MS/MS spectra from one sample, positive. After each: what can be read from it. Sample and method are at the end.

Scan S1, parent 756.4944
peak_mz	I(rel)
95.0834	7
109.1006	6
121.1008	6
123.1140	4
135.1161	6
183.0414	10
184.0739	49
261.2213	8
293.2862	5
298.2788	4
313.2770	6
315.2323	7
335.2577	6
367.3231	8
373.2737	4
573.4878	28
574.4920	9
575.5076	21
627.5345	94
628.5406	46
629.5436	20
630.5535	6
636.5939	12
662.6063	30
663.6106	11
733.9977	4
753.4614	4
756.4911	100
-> Fragments with one fitting formula: 121.1008 C9H13+, 109.1006 C8H13+. No formula scored well. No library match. It comes off at 10.3 min.

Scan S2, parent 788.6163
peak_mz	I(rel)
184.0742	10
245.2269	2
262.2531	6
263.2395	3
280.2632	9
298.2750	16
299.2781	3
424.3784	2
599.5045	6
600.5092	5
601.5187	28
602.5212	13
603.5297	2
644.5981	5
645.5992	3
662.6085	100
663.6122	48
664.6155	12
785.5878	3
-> A weak lead: PC 36:1, C44H86NO8P, [M+H]+. It comes off at 10.4 min.
Peak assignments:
  m/z 184.0742 C5H15NO4P+
  m/z 262.2531 C18H32N+
  m/z 280.2632 C18H34NO+
  m/z 298.2750 C18H36NO2+
  m/z 600.5092 C35H71NO4P+
  m/z 644.5981 C42H78NO3+
  m/z 662.6085 C42H80NO4+

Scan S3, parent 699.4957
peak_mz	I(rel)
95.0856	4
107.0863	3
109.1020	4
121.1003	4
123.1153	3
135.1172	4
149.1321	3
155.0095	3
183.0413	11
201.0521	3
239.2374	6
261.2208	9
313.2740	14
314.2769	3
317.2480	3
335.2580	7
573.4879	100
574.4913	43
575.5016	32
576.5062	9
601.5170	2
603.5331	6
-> Tentatively CCC=CCC=CCC=CCCCCCCCC(=O)OC(COC(=O)CCCCCCCCCCCCCCC)COP(=O)(O)OCC or a related isomer (C39H71O8P, [M+H]+). Likely class: Glycerophospholipids. It comes off at 10.4 min.
Peak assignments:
  m/z 109.1020 C8H13+
  m/z 135.1172 C10H15+
  m/z 183.0413 C5H12O5P+
  m/z 239.2374 C16H31O+
  m/z 261.2208 C18H29O+
  m/z 313.2740 C19H37O3+
  m/z 335.2580 C21H35O3+
  m/z 573.4879 C37H65O4+
  m/z 575.5016 C37H67O4+
  m/z 603.5331 C39H71O4+ loss of HO4P
Ranked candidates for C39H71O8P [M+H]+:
  CCC=CCC=CCC=CCCCCCCCC(=O)OC(COC(=O)CCCCCCCCCCCCCCC)COP(=O)(O)OCC: 0.67
  CCC=CCC=CCC=CCCCCCCCC(=O)OCC(COP(=O)(O)OCC)OC(=O)CCCCCCCCCCCCCCC (in silico): 0.04
  none of these: 0.29

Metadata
Source given for the study: food metagenome
Mass spectrometer: maXis
Material: food and beverage
Extract: ethanol
Method: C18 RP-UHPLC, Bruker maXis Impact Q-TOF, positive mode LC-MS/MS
Dataset: Global Foodomics dataset 3500
